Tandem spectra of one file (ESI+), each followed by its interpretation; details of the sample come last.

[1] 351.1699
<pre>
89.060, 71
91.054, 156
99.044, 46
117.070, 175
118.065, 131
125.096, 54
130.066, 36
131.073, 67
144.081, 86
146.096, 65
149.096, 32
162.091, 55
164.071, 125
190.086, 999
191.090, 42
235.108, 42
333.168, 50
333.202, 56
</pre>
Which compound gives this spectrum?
Formula candidates: C21H23N2O3+, score 0.76. If right, neutral C21H22N2O3, [M+H]+. If C21H23N2O3+: fragments: 235.108 C12H15N2O3+, 190.086 C11H12NO2+, 164.071 C9H10NO2+, 162.091 C10H12NO+, 146.096 C10H12N+, 144.081 C10H10N+, 125.096 C8H13O+, 118.065 C8H8N+, 117.070 C9H9+, 99.044 C5H7O2+, 91.054 C7H7+. Elutes at 3.2 min.

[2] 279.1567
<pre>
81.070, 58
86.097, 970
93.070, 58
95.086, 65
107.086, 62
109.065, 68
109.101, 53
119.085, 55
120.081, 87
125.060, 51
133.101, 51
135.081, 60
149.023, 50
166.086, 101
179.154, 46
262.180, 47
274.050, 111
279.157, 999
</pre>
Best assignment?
Low-mass fragments fit 125.060 C7H9O2+, 120.081 C8H10N+, 109.101 C8H13+, 109.065 C7H9O+, 107.086 C8H11+, 95.086 C7H11+, 93.070 C7H9+, 86.097 C5H12N+, 81.070 C6H9+. Often a marker: 86.097 (leucine or isoleucine immonium); isomers are possible. Formula candidates: C10H24N4O3P+, score 0.28. Elutes at 3.2 min.

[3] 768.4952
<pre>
71.049, 104 = C4H7O+
79.054, 302 = C6H7+
81.034, 558 = C5H5O+
81.070, 194 = C6H9+
83.049, 307 = C5H7O+
87.044, 252 = C4H7O2+
89.060, 999 = C4H9O2+
91.054, 184 = C7H7+
93.070, 92 = C7H9+
95.049, 267 = C6H7O+
95.085, 94 = C7H11+
97.065, 112 = C6H9O+
105.070, 95 = C8H9+
107.049, 199 = C7H7O+
117.070, 111 = C9H9+
121.065, 95 = C8H9O+
131.085, 249 = C10H11+
133.086, 364 = C6H13O3+
</pre>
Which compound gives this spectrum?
Likely formula C34H70O17 ([M+NH4]+, ion C34H74NO17+). This scan alone may not settle the call. Confidence 0.76. Elutes at 3.2 min.
Candidates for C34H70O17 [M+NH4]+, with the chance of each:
- CCOCCOCCOCCOCCOCCOCCOCCOCCOCCOCCOCCOCCOCCOCCOCCOCCO (in silico) (0.10)
- something else (0.90)

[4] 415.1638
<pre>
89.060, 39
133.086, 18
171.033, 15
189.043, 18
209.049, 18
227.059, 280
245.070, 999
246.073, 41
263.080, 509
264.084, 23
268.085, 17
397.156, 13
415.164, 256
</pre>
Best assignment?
Formula candidates: C16H33O8P2+, score 0.62. If right, neutral C16H32O8P2, [M+H]+. If C16H33O8P2+: fragments: 263.080 C7H21O6P2+, 245.070 C7H19O5P2+, 227.059 C7H17O4P2+. Elutes at 3.3 min.

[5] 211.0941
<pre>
57.034, 813 = C3H5O+ loss of C6H11NaO3
81.070, 269 = C6H9+ loss of C3H7NaO4
93.070, 225 = C7H9+ loss of C2H7NaO4
95.086, 457 = C7H11+ loss of C2H5NaO4
98.984, 815
99.044, 300 = C5H7O2+ loss of C4H9NaO2
107.086, 411 = C8H11+ loss of CH5NaO4
109.065, 243 = C7H9O+ loss of C2H7NaO3
109.101, 999 = C8H13+ loss of CH3NaO4
119.086, 334 = C9H11+ loss of H5NaO4
123.081, 305 = C8H11O+ loss of CH5NaO3
133.101, 355
135.117, 862
137.096, 228 = C9H13O+ loss of H3NaO3
167.071, 280
175.148, 300
193.159, 238
211.095, 965 = C9H16NaO4+ precursor
</pre>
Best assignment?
Likely formula C9H16O4 ([M+Na]+, ion C9H16NaO4+). This scan alone may not settle the call. Confidence 0.78. Elutes at 3.2 min.
Candidates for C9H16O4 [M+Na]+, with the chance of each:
- Azelaic acid, O=C(O)CCCCCCCC(=O)O (0.09)
- 4,6-dihydroxy-3,5,7-trimethyloxepan-2-one, CC1OC(=O)C(C)C(O)C(C)C1O (0.03)
- something else (0.88)

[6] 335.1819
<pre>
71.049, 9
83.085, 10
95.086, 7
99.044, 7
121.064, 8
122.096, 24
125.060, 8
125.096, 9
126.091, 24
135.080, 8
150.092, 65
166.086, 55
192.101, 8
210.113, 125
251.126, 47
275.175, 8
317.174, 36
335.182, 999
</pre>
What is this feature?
Likely formula C17H28O5 ([M+Na]+, ion C17H28NaO5+). Elutes at 3.3 min.

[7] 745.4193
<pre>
55.055, 23 = C4H7+
67.055, 31 = C5H7+
79.054, 82 = C6H7+
81.034, 145 = C5H5O+
81.070, 35 = C6H9+
83.049, 85 = C5H7O+
91.054, 82 = C7H7+
93.070, 23 = C7H9+
95.049, 68 = C6H7O+
95.085, 22 = C7H11+
97.065, 32 = C6H9O+
119.086, 25 = C9H11+
123.044, 21 = C7H7O2+
123.081, 25 = C8H11O+
131.086, 31 = C10H11+
133.065, 23 = C9H9O+
432.422, 19
745.420, 999 = C32H66NaO17+ precursor
</pre>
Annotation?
[M+Na]+ of C32H66O17, probably HO-PEG16-OH, OCCOCCOCCOCCOCCOCCOCCOCCOCCOCCOCCOCCOCCOCCOCCOCCO. Another ion of the same compound would help confirm this. Confidence 0.78. Elutes at 3.2 min.

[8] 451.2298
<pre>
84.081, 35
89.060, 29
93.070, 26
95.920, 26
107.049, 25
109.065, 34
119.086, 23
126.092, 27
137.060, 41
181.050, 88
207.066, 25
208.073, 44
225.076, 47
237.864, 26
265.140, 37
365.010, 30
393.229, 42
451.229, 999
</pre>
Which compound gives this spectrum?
Low-mass fragments fit 126.092 C7H12NO+, 119.086 C9H11+, 109.065 C7H9O+, 93.070 C7H9+, 89.060 C4H9O2+, 84.081 C5H10N+. Often a marker: 89.060 (polyethylene glycol unit), 84.081 (lysine or pipecolate immonium); isomers are possible. Elutes at 3.3 min.

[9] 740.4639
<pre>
73.029, 11
73.065, 26
79.054, 11
81.034, 23
83.049, 16
87.044, 197 = C4H7O2+
89.060, 999 = C4H9O2+ (*CCOCCO)
90.063, 18
95.049, 12
107.071, 27
117.091, 17
131.070, 39
133.086, 565 = C6H13O3+ (*CCOCCOCCO)
134.089, 16
175.097, 25
177.112, 116 = C8H17O4+ (*CCOCCOCCOCCO)
221.139, 19
447.347, 30
</pre>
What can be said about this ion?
[M+NH4]+ of C32H66O17, probably HO-PEG16-OH, OCCOCCOCCOCCOCCOCCOCCOCCOCCOCCOCCOCCOCCOCCOCCOCCO. Confidence 0.84. Elutes at 3.2 min.
Candidates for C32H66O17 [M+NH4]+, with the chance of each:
- HO-PEG16-OH, OCCOCCOCCOCCOCCOCCOCCOCCOCCOCCOCCOCCOCCOCCOCCOCCO (0.84)
- something else (0.16)

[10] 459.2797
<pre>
70.065, 21
84.045, 16
86.097, 31
87.044, 62 = C4H7O2+
89.060, 999 = C4H9O2+
107.070, 28
123.044, 19
133.086, 470 = C6H13O3+
134.090, 24
177.112, 71 = C8H17O4+
232.071, 459
233.076, 18
263.080, 16
267.920, 16
289.094, 24
334.131, 16
447.346, 33
448.351, 16
</pre>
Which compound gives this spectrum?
Tentatively decaethylene glycol, OCCOCCOCCOCCOCCOCCOCCOCCOCCOCCO (C20H42O11, [M+H]+). Confidence 0.56. Elutes at 3.2 min.
Candidates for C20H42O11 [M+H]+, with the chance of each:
- decaethylene glycol, OCCOCCOCCOCCOCCOCCOCCOCCOCCOCCO (0.56)
- something else (0.44)

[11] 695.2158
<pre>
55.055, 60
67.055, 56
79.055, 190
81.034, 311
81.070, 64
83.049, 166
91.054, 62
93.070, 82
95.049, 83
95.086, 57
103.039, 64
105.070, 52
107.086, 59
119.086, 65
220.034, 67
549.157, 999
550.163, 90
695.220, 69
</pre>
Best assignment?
Losses from the precursor: C6H10O4 to 549.157. Low-mass fragments fit 119.086 C9H11+, 107.086 C8H11+, 105.070 C8H9+, 103.039 C4H7O3+, 95.086 C7H11+, 95.049 C6H7O+, 93.070 C7H9+, 91.054 C7H7+, 83.049 C5H7O+, 81.070 C6H9+, 81.034 C5H5O+, 79.055 C6H7+, 67.055 C5H7+, 55.055 C4H7+. Elutes at 3.2 min.

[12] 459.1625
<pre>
83.086, 24
86.096, 46
87.044, 23
89.060, 531 = C4H9O2+
95.049, 23
99.044, 22
123.045, 25
133.086, 220 = C6H13O3+
166.086, 320
177.112, 23
217.048, 33
232.071, 999 = C11H13NaO4+•
233.076, 104
245.072, 27
261.041, 27
274.092, 33
320.885, 22
459.162, 699 = C22H28NaO9+ precursor
</pre>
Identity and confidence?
Tentatively COc1cc(C(O)C(CO)Oc2c(OC)cc(C=CCO)cc2OC)cc(OC)c1O (C22H28O9, [M+Na]+). Confidence 0.50. Elutes at 3.2 min.
Candidates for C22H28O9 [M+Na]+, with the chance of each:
- COc1cc(C(O)C(CO)Oc2c(OC)cc(C=CCO)cc2OC)cc(OC)c1O (0.50)
- something else (0.50)

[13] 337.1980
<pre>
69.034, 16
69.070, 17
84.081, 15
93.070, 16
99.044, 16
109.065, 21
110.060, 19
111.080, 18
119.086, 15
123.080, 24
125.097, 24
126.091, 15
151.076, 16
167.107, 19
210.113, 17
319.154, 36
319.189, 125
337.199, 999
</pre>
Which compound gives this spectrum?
Losses from the precursor: H2O to 319.189. Low-mass fragments fit 126.091 C7H12NO+, 125.097 C8H13O+, 119.086 C9H11+, 111.080 C7H11O+, 110.060 C6H8NO+, 109.065 C7H9O+, 99.044 C5H7O2+, 93.070 C7H9+, 84.081 C5H10N+, 69.070 C5H9+, 69.034 C4H5O+. Elutes at 3.3 min.

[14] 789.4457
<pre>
55.055, 92 = C4H7+
79.054, 281 = C6H7+
81.034, 243 = C5H5O+
81.070, 242 = C6H9+
83.049, 215 = C5H7O+
91.054, 92 = C7H7+
93.070, 109 = C7H9+
95.049, 104 = C6H7O+
95.085, 89 = C7H11+
105.071, 66 = C8H9+
107.049, 109 = C7H7O+
109.065, 84 = C7H9O+
117.070, 74 = C9H9+
119.086, 104 = C9H11+
125.059, 77 = C7H9O2+
129.070, 66 = C10H9+
131.086, 108 = C10H11+
789.448, 999 = C34H70NaO18+ precursor
</pre>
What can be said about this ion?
[M+Na]+ of C34H70O18, probably HO-PEG17-OH, OCCOCCOCCOCCOCCOCCOCCOCCOCCOCCOCCOCCOCCOCCOCCOCCOCCO. Another ion of the same compound would help confirm this. Confidence 0.70. Elutes at 3.3 min.

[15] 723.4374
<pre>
79.054, 52 = C6H7+
81.034, 95 = C5H5O+
81.070, 25
83.049, 69 = C5H7O+
87.044, 190 = C4H7O2+
89.060, 999 = C4H9O2+
91.054, 27
93.070, 21
95.049, 21
95.086, 21
105.070, 24
107.049, 17
107.070, 19
131.071, 37
131.086, 40 = C10H11+
133.086, 507 = C6H13O3+
177.113, 76 = C8H17O4+
447.348, 44
</pre>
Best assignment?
Tentative composition C32H67O17+. Another ion of the same compound would help confirm this. Confidence 0.64. Elutes at 3.2 min.

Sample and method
Organism or sample type: Homo sapiens
Instrument: Q Exactive
Material: feces
Swab type: S2
Extract: 100% water
Method: C18 RP-UHPLC Q Exactive positive
Dataset: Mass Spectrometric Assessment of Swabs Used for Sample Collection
